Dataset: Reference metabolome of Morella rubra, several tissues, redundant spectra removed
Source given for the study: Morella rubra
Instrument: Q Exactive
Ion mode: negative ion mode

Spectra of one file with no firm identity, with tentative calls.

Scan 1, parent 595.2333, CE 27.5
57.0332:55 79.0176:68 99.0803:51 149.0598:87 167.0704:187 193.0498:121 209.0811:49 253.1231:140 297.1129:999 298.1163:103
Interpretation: Ion formula probably C36H35O8-.
Fragment ions: m/z 193.0498 C10H9O4-; m/z 209.0811 C11H13O4-; m/z 253.1231 C17H17O2-; m/z 297.1129 C18H17O4-

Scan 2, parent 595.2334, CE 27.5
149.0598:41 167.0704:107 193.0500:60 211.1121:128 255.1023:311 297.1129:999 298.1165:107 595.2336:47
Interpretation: Ion formula probably C36H35O8-.
Fragment ions: m/z 193.0500 C10H9O4-; m/z 211.1121 C15H15O-; m/z 255.1023 C16H15O3-; m/z 297.1129 C18H17O4-; m/z 595.2336 C36H35O8- precursor

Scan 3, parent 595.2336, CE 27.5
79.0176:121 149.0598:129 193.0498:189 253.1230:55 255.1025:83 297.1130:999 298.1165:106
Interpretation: Ion formula probably C36H35O8-.
Fragment ions: m/z 193.0498 C10H9O4-; m/z 253.1230 C17H17O2-; m/z 255.1025 C16H15O3-; m/z 297.1130 C18H17O4-

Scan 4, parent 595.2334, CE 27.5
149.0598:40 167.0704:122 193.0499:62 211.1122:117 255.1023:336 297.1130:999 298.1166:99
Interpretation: Ion formula probably C36H35O8-.
Fragment ions: m/z 193.0499 C10H9O4-; m/z 211.1122 C15H15O-; m/z 255.1023 C16H15O3-; m/z 297.1130 C18H17O4-

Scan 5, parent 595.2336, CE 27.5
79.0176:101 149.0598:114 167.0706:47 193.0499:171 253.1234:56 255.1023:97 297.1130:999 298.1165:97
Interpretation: Ion formula probably C36H35O8-.
Fragment ions: m/z 167.0706 C9H11O3-; m/z 193.0499 C10H9O4-; m/z 253.1234 C17H17O2-; m/z 255.1023 C16H15O3-; m/z 297.1130 C18H17O4-

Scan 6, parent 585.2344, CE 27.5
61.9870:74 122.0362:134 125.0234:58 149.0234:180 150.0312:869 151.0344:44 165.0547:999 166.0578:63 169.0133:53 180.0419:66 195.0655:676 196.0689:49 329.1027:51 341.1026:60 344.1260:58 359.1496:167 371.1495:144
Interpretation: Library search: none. Formula: undetermined. Low-mass fragments fit 150.0312 C6H4N3O2-, 122.0362 C5H4N3O-.

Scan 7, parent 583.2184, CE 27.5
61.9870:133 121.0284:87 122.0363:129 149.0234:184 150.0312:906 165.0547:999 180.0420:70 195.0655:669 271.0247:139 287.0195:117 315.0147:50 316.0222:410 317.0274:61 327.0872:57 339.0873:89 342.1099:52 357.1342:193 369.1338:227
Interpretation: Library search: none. Formula: undetermined. Low-mass fragments fit 150.0312 C6H4N3O2-, 122.0363 C5H4N3O-.

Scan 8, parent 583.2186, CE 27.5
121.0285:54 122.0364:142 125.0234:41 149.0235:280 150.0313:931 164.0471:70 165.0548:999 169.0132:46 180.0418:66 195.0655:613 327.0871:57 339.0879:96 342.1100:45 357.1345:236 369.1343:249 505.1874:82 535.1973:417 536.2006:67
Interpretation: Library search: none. Formula: undetermined. Low-mass fragments fit 150.0313 C6H4N3O2-, 122.0364 C5H4N3O-.

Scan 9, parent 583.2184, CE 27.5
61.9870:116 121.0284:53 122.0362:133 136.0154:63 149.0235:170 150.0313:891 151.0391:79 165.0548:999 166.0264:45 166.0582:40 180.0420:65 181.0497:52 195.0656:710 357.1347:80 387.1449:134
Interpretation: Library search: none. Formula: undetermined. Low-mass fragments fit 150.0313 C6H4N3O2-, 122.0362 C5H4N3O-.

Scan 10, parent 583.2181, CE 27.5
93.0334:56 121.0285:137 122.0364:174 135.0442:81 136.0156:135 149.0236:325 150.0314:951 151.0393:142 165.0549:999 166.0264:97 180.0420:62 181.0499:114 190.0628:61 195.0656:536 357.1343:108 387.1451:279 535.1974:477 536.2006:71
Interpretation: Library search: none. Formula: undetermined. Low-mass fragments fit 166.0264 C6H4N3O3-, 150.0314 C6H4N3O2-, 122.0364 C5H4N3O-.

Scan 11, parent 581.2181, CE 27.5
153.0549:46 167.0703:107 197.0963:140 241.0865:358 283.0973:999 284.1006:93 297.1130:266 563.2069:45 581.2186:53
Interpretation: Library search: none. Formula: undetermined.

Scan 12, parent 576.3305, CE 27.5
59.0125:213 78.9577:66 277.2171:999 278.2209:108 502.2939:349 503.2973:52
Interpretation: C28H51NO9P-; most likely C26H48NO7P as [M+CH3COO]-. No structure assigned. Likely class: Glycerophospholipids.
Fragment ions: m/z 277.2171 C18H29O2-; m/z 502.2939 C25H45NO7P- loss of C3H6O2

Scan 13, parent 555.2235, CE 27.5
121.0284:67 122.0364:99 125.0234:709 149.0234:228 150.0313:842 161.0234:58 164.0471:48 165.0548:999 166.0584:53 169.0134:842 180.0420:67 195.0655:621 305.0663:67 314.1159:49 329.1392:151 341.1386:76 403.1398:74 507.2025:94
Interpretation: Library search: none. Formula: undetermined. Low-mass fragments fit 150.0313 C6H4N3O2-, 122.0364 C5H4N3O-.

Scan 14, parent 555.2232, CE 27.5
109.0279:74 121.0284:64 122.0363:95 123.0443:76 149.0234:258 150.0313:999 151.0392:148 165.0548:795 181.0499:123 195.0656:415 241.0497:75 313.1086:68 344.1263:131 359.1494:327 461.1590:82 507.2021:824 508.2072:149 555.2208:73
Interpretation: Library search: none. Formula: undetermined. Low-mass fragments fit 150.0313 C6H4N3O2-, 122.0363 C5H4N3O-.

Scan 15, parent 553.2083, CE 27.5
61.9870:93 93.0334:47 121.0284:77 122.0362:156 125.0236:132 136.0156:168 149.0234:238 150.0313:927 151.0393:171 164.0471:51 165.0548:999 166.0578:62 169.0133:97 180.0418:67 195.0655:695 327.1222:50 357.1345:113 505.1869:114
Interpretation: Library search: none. Formula: undetermined. Low-mass fragments fit 150.0313 C6H4N3O2-, 122.0362 C5H4N3O-.

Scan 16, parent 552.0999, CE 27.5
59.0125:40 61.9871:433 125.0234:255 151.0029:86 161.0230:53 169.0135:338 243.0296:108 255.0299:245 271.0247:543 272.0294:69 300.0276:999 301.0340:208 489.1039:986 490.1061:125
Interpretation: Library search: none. Ranked ion formulas (unconfirmed): C15H28N3O15P2-, score 0.35; C27H23ClN3O6S-, score 0.09.

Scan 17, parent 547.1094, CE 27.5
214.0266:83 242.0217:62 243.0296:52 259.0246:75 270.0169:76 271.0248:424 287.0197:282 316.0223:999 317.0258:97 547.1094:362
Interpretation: C25H23O14-; most likely C25H24O14 as [M-H]-. No structure assigned. Likely class: Flavonoids.
Possible structures for C25H24O14 [M-H]- (probability): Myricetin 3-(3'',4''-diacetylrhamnoside), CC(=O)OC1C(C)OC(Oc2c(-c3cc(O)c(O)c(O)c3)oc3cc(O)cc(O)c3c2=O)C(O)C1OC(C)=O, p=12%; CC(=O)OC1C(Oc2c(-c3cc(O)c(O)c(O)c3)oc3cc(O)cc(O)c3c2=O)OC(C)C(O)C1OC(C)=O (in silico), p=3%; other, p=85%
Fragment ions: m/z 243.0296 C13H7O5-; m/z 259.0246 C13H7O6-; m/z 316.0223 C15H8O8-•; m/z 547.1094 C25H23O14- precursor

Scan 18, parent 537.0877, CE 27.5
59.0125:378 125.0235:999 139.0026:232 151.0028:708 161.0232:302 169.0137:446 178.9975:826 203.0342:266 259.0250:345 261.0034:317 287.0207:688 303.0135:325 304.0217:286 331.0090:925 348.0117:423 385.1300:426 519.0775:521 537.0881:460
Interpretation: Ion formula probably C23H21O15-.
Fragment ions: m/z 169.0137 C7H5O5-; m/z 203.0342 C11H7O4-; m/z 259.0250 C13H7O6-; m/z 304.0217 C14H8O8-•; m/z 348.0117 C15H8O10-•; m/z 519.0775 C23H19O14- loss of H2O; m/z 537.0881 C23H21O15- precursor

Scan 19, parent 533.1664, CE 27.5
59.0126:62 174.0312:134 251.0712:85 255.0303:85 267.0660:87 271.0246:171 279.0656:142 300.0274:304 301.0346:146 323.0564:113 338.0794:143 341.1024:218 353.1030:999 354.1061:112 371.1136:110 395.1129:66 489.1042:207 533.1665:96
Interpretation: C26H29O12-; most likely C26H30O12 as [M-H]-. No structure assigned.
Possible structures for C26H30O12 [M-H]- (probability): COc1cc(C2Oc3c(OC)cc(C=CC(=O)OC4OC(CO)C(O)C(O)C4O)cc3C2CO)ccc1O (in silico), p=13%; other, p=87%
Fragment ions: m/z 251.0712 C16H11O3-; m/z 267.0660 C16H11O4-; m/z 279.0656 C17H11O4-; m/z 300.0274 C15H8O7-•; m/z 301.0346 C15H9O7-; m/z 323.0564 C18H11O6-; m/z 338.0794 C19H14O6-•; m/z 341.1024 C19H17O6-; m/z 353.1030 C20H17O6-; m/z 371.1136 C20H19O7-; m/z 395.1129 C22H19O7-; m/z 489.1042 C23H21O12- loss of C3H8; m/z 533.1665 C26H29O12- precursor

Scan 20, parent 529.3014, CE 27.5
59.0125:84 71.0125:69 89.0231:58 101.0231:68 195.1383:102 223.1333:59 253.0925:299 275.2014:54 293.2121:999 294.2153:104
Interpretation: A weak lead: MGMG 18:3;O, C27H46O10, [M-H]-.
Fragment ions: m/z 195.1383 C12H19O2-; m/z 223.1333 C13H19O3-; m/z 253.0925 C9H17O8-; m/z 275.2014 C18H27O2-; m/z 293.2121 C18H29O3-

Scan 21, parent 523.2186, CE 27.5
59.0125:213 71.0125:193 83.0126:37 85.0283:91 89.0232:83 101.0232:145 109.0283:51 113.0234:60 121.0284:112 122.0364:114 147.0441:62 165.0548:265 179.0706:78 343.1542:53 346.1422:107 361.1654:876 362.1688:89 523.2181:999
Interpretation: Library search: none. Formula: undetermined. Neutral losses: C6H10O5 to 361.1654. Low-mass fragments fit 122.0364 C5H4N3O-.

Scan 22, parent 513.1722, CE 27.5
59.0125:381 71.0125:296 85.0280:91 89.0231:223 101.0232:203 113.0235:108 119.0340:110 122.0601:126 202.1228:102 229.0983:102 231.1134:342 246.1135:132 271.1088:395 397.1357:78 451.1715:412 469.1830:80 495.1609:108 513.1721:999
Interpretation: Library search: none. Formula: undetermined. Neutral losses: CO2 to 469.1830.

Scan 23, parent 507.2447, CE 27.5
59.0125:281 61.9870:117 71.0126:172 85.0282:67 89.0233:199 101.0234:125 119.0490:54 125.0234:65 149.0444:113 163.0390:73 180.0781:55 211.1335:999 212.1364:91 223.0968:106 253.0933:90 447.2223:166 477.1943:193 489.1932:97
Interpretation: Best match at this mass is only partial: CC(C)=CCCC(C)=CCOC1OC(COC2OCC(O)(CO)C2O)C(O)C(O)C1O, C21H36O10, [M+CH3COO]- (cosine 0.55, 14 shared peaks). Formula: undetermined.

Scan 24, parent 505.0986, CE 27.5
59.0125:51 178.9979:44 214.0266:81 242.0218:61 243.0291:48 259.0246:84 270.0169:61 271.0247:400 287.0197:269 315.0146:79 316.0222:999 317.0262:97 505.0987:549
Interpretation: [M-H]- of C23H22O13; a weak lead is CC(=O)OC1C(O)C(C)OC(Oc2c(-c3cc(O)c(O)c(O)c3)oc3cc(O)cc(O)c3c2=O)C1O or something close to it. Likely class: Flavonoids.
Fragment ions: m/z 243.0291 C13H7O5-; m/z 259.0246 C13H7O6-; m/z 316.0222 C15H8O8-•; m/z 505.0987 C23H21O13- precursor

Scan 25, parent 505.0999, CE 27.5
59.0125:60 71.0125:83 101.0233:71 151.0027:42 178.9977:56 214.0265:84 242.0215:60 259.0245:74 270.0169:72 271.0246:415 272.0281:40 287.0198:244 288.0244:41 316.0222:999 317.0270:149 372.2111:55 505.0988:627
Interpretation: [M-H]- of C23H22O13; a weak lead is CC(=O)OC1C(O)C(C)OC(Oc2c(-c3cc(O)c(O)c(O)c3)oc3cc(O)cc(O)c3c2=O)C1O or something close to it. Likely class: Flavonoids.
Fragment ions: m/z 259.0245 C13H7O6-; m/z 316.0222 C15H8O8-•; m/z 505.0988 C23H21O13- precursor
